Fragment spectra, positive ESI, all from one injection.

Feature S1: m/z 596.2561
122.0680=12, 197.1179=23, 211.1328=100 <C12H19O3+>, 212.1375=24, 308.1805=14 <C18H28O2S+•>, 351.2154=12 <C20H31O5+>, 355.2587=10, 462.2654=11, 484.2680=11, 498.2813=10 <C26H42O9+•>
Assignment: Tentative composition C26H46NO10S2+. Class: Steroids and steroid derivatives. This scan alone may not settle the call. (p = 0.81). Retention 4.6 min.

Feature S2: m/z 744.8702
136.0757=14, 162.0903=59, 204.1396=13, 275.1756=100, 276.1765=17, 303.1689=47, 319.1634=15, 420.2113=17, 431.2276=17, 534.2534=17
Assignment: By mass alone: 136.0757 C8H10NO+. Formula: undetermined. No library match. Retention 3.7 min.

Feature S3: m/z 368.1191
136.0590=17, 146.0953=13 <C10H12N+>, 162.0770=93 <C7H8N5+>, 188.0557=57 <C8H6N5O+>, 192.0508=55 <C7H6N5O2+>, 206.0664=26 <C8H8N5O2+>, 234.0627=35 <C11H10N2O4+•>, 252.0724=100 <C9H10N5O4+>, 253.0774=15, 322.1630=24
Assignment: Likely formula C14H17N5O7 ([M+H]+, ion C14H18N5O7+). Class: Purine nucleosides. This scan alone may not settle the call. (p = 0.92). Retention 0.7 min.
Possible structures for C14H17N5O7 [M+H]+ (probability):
  21% O=C(O)CC(Nc1ncnc2c1ncn2C1CC(O)C(CO)O1)C(=O)O (in silico)
  79% other

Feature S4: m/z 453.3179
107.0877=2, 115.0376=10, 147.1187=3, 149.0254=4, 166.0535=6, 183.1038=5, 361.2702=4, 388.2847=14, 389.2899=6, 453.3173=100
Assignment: Formula: undetermined. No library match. Retention 6.7 min.

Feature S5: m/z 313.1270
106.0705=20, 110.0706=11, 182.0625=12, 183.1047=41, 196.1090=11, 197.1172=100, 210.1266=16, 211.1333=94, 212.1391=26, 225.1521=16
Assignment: By mass alone: 110.0706 C5H8N3+. Formula: undetermined. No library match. Retention 3.8 min.

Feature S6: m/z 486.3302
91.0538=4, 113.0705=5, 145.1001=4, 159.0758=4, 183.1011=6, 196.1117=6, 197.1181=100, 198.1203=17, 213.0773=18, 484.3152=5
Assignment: Tentative composition C28H44N3O4+. This scan alone may not settle the call. Retention 6.6 min.

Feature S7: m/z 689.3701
199.1788=16, 217.0758=16 <C15H9N2+>, 227.0647=14, 227.1763=17, 245.0776=66 <C10H9N6O2+>, 326.1415=22, 344.1438=100 <C14H22N3O7+>, 345.1540=12, 457.2325=27, 622.0323=15
Assignment: Likely formula C30H52N6O12 ([M+H]+, ion C30H53N6O12+). This scan alone may not settle the call. (p = 0.89). Retention 3.2 min.

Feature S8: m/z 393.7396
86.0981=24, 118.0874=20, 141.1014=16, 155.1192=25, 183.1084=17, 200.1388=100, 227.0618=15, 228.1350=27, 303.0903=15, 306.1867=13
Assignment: By mass alone: 141.1014 C7H13N2O+. Formula: undetermined. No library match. Retention 3.9 min.

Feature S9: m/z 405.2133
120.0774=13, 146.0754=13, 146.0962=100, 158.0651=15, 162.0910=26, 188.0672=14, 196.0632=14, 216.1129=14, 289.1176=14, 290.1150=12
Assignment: By mass alone: 146.0962 C10H12N+. Formula: undetermined. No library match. Retention 3.0 min.

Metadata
Species: Mus musculus
Acquired on: impact
Study design: Mouse caecum tissue extracts were profiled by untargeted LC-MS/MS to study metabolites linked to intestinal FXR agonism and colon cancer. Runs include healthy caecum samples, colorectal cancer samples, solvent blanks, wash runs and standard mixes.
Run details: material: caecum tissue; extract: methanol-water (1:1); health: healthy; method: C18 RP-UHPLC, Bruker Maxis Impact, positive ESI
Title: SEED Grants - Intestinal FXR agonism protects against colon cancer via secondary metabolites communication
